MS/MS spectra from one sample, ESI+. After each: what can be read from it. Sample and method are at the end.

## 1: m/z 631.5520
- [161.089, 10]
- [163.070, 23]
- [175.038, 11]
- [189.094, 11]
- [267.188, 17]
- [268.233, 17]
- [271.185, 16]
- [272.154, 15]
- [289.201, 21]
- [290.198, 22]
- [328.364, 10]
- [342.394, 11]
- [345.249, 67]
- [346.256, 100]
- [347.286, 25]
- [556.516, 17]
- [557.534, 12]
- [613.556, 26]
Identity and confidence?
No formula scored well. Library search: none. tR 51.7 min.

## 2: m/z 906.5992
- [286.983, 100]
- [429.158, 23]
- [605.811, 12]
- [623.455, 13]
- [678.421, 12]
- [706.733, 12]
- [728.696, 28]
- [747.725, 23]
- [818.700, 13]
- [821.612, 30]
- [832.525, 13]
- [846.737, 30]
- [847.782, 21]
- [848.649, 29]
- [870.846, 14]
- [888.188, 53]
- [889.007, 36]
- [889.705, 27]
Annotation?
Best ion formula, uncertain: C47H89NO13P+. This scan alone may not settle the call. Some main peaks are unassigned, so the spectrum may be mixed. tR 51.5 min.

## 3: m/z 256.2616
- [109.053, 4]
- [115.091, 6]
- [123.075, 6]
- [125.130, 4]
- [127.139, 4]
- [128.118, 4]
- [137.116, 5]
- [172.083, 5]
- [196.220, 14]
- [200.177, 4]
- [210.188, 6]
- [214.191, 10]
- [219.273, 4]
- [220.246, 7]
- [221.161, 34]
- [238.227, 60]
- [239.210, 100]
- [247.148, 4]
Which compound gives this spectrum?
Best ion formula, uncertain: C16H34NO+. Some main peaks are unassigned, so the spectrum may be mixed. tR 50.9 min.

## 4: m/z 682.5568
- [252.268, 12] (C17H34N+)
- [256.263, 3]
- [264.268, 100] (C18H34N+)
- [282.278, 11] (C18H36NO+)
- [490.497, 2]
- [502.496, 3]
- [504.512, 5] (C34H66NO+)
- [520.507, 4] (C34H66NO2+)
- [682.558, 2] (C40H76NO7+ (precursor))
What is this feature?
Likely the lipid HexCer 34:1;O2 (C40H77NO8, [M+H-H2O]+). Confidence 0.81. tR 52.4 min.

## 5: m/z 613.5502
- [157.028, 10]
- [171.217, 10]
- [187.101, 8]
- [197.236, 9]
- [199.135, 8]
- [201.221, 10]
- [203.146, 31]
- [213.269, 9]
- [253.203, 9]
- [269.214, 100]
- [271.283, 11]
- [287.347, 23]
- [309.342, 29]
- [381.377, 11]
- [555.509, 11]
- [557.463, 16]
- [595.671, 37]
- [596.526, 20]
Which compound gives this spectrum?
Best ion formula, uncertain: C41H73O3+. This scan alone may not settle the call. tR 52.5 min.

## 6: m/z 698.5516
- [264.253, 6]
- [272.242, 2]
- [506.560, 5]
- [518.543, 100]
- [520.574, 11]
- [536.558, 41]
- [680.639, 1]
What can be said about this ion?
Reads as inorganic or metal-containing ion. Confidence 0.80. tR 51.1 min.

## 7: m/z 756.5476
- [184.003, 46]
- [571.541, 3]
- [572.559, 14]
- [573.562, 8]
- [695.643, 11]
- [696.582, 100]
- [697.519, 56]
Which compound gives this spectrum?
Best ion formula, uncertain: C42H79NO8P+. This scan alone may not settle the call. tR 51.8 min.

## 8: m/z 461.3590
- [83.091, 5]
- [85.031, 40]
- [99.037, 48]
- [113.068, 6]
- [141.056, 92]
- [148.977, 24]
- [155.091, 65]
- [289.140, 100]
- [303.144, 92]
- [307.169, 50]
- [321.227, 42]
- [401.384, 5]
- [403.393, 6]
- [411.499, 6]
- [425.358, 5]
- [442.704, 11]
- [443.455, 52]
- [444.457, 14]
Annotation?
Composition C29H49O4+; not identified further. This scan alone may not settle the call. Some main peaks are unassigned, so the spectrum may be mixed. tR 52.0 min.

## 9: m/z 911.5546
- [264.936, 1]
- [282.947, 57] (C6H4O11P+)
- [443.254, 1]
- [627.317, 2]
- [629.610, 25]
- [651.540, 100] (C36H75O9+)
- [669.649, 6]
Which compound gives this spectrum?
Ion C47H85NaO13P+, likely [M+Na]+ of C47H85O13P; structure open. This scan alone may not settle the call. Confidence 0.75. tR 51.6 min.

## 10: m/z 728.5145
- [95.085, 2]
- [109.101, 1]
- [146.981, 100] (C2H5NaO4P+)
- [184.073, 2]
- [211.205, 3]
- [239.236, 2]
- [413.205, 3]
- [441.236, 5] (C21H39NaO6P+)
- [450.296, 1]
- [478.327, 1]
- [523.470, 60] (C33H63O4+)
- [545.452, 66] (C33H62NaO4+)
- [669.443, 26] (C35H67NaO8P+ loss of C3H9N)
- [728.518, 10] (C38H76NNaO8P+ (precursor))
Identity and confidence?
Ion C38H76NNaO8P+, likely [M+Na]+ of C38H76NO8P; structure open. Class: Glycerophospholipids. Confidence 0.90. tR 51.2 min.

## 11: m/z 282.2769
- [95.085, 8] (C7H11+)
- [97.101, 14] (C7H13+)
- [100.075, 6] (C5H10NO+)
- [109.101, 8] (C8H13+)
- [111.116, 10] (C8H15+)
- [114.091, 10] (C6H12NO+)
- [121.101, 7] (C9H13+)
- [123.116, 5] (C9H15+)
- [128.107, 8] (C7H14NO+)
- [135.116, 12] (C10H15+)
- [139.111, 5] (C9H15O+)
- [142.122, 6] (C8H16NO+)
- [149.132, 11] (C11H17+)
- [163.148, 8]
- [177.163, 5]
- [247.241, 35] (C18H31+ loss of H2O + NH3)
- [265.252, 32] (C18H33O+ loss of NH3)
- [282.278, 100] (C18H36NO+ (precursor))
Identity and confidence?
Tentatively the lipid FA 18:1 amide (C18H35NO, [M+H]+). Confidence 0.61. tR 51.5 min.

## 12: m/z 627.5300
- [91.054, 17] (C7H7+)
- [93.069, 12] (C7H9+)
- [95.085, 28] (C7H11+)
- [97.101, 10] (C7H13+)
- [105.069, 14] (C8H9+)
- [109.101, 20] (C8H13+)
- [119.085, 20] (C9H11+)
- [121.101, 10] (C9H13+)
- [123.116, 10] (C9H15+)
- [131.085, 10] (C10H11+)
- [133.101, 18] (C10H13+)
- [147.117, 7] (C11H15+)
- [203.179, 19] (C15H23+)
- [267.268, 7] (C18H35O+)
- [341.304, 100] (C21H41O3+)
- [395.314, 8] (C24H43O4+)
- [450.977, 19]
- [627.533, 46] (C41H71O4+ (precursor))
What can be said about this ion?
Best ion formula, uncertain: C41H71O4+. tR 51.2 min.

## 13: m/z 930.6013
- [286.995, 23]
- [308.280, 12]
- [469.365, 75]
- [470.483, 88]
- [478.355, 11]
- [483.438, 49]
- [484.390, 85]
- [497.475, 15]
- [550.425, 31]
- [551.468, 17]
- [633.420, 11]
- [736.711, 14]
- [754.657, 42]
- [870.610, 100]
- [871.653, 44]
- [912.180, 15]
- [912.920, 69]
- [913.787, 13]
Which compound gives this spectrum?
Best ion formula, uncertain: C49H89NO13P+. This scan alone may not settle the call. tR 52.2 min.

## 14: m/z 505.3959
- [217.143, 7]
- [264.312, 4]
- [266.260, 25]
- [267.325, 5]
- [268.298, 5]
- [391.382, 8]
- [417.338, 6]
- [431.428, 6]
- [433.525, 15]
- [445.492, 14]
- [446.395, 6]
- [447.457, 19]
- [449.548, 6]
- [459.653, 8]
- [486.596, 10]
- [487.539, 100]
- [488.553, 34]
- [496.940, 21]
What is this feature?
Best ion formula, uncertain: C30H53N2O4+. This scan alone may not settle the call. tR 52.4 min.

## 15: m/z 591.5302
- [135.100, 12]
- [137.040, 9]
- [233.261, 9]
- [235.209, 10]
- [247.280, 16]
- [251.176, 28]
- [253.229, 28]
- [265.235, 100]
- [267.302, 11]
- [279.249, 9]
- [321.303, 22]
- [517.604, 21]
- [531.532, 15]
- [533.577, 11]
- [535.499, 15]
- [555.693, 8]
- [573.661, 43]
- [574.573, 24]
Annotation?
Best ion formula, uncertain: C38H71O4+. This scan alone may not settle the call. tR 51.3 min.

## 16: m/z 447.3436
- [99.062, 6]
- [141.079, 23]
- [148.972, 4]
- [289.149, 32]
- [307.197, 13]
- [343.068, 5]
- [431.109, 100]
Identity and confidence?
Best ion formula, uncertain: C28H47O4+. This scan alone may not settle the call. Some main peaks are unassigned, so the spectrum may be mixed. tR 50.8 min.

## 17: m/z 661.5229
- [93.069, 1]
- [95.085, 2]
- [97.101, 2]
- [107.085, 1]
- [109.101, 2]
- [111.116, 1]
- [121.101, 3]
- [135.116, 3]
- [247.241, 2]
- [256.263, 3]
- [264.268, 59] (C18H34N+)
- [265.252, 1]
- [280.262, 23] (C18H34NO+)
- [502.496, 100] (C34H64NO+)
- [520.507, 47] (C34H66NO2+)
- [600.475, 2]
What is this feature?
Likely the lipid PE-Cer 34:1;O2 (C36H73N2O6P, [M+H]+). Confidence 0.83. tR 51.5 min.

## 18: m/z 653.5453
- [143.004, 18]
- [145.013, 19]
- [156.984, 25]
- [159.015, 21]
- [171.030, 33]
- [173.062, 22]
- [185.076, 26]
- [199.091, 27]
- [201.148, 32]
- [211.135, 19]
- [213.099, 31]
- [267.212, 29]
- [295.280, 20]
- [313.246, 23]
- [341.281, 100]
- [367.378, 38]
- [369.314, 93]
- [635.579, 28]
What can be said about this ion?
Composition C43H73O4+; not identified further. This scan alone may not settle the call. tR 50.9 min.

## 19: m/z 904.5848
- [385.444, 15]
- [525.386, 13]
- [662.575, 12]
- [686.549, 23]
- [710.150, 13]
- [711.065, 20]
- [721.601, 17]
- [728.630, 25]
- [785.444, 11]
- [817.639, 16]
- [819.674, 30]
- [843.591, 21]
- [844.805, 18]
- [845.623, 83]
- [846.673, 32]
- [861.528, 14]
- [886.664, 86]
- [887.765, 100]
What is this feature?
Best ion formula, uncertain: C47H87NO13P+. tR 51.3 min.

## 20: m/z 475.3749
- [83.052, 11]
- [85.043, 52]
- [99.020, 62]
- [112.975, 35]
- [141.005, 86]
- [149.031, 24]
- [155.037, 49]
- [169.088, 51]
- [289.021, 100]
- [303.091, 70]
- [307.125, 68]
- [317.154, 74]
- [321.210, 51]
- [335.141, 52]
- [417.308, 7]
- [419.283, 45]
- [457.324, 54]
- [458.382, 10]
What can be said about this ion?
Composition C30H51O4+; not identified further. This scan alone may not settle the call. Some main peaks are unassigned, so the spectrum may be mixed. tR 51.0 min.

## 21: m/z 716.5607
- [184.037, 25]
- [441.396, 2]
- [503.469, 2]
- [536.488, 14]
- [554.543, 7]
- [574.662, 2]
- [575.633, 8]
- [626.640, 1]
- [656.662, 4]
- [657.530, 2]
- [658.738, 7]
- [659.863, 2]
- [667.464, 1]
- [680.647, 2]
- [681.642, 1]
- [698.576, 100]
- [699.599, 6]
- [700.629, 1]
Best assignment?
Best ion formula, uncertain: C40H78NO9+. This scan alone may not settle the call. Some main peaks are unassigned, so the spectrum may be mixed. tR 51.1 min.

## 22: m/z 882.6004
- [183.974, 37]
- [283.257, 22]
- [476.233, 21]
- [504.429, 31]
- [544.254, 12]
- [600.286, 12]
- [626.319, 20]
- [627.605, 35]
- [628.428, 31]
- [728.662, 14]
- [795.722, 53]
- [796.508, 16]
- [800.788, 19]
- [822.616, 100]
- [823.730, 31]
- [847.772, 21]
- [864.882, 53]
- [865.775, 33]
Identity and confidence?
Best ion formula, uncertain: C45H89NO13P+. Another ion of the same compound would help confirm this. tR 52.7 min.

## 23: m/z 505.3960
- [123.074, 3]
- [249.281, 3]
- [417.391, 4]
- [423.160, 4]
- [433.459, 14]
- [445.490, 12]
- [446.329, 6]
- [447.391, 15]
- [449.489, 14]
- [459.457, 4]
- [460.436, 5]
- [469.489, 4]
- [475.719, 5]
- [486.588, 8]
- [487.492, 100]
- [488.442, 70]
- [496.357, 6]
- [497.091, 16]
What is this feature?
Composition C30H53N2O4+; not identified further. This scan alone may not settle the call. tR 51.2 min.

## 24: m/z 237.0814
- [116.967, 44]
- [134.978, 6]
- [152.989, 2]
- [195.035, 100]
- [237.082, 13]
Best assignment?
Reads as calcium adduct ion (CaC8H21O3S+). Confidence 0.93. tR 52.2 min.

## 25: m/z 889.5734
- [271.181, 2]
- [341.392, 3]
- [345.217, 9] (C18H34O4P+)
- [363.331, 2]
- [583.447, 4] (C34H64O5P+)
- [605.417, 5] (C32H62O8P+)
- [623.342, 2]
- [629.564, 100] (C45H73O+)
- [630.515, 3]
- [647.598, 2]
- [728.595, 4]
- [804.670, 7]
- [829.701, 3]
- [830.691, 2]
- [831.552, 2]
- [870.731, 2]
- [871.724, 13]
- [872.789, 2]
Annotation?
Ion C47H86O13P+, likely [M+H]+ of C47H85O13P; structure open. Class: Glycerophospholipids. This scan alone may not settle the call. Confidence 0.85. tR 51.6 min.

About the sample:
Organism or sample type: Homo sapiens
MS platform: LTQ Orbitrap Velos
Preparation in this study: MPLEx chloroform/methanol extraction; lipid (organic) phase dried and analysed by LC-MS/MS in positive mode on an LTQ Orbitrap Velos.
Sample: treatment: MERS-CoV delta4b mutant infection; method: lipidomics, positive mode; material: Calu-3 2B4 cells; time: 24 hours
Title: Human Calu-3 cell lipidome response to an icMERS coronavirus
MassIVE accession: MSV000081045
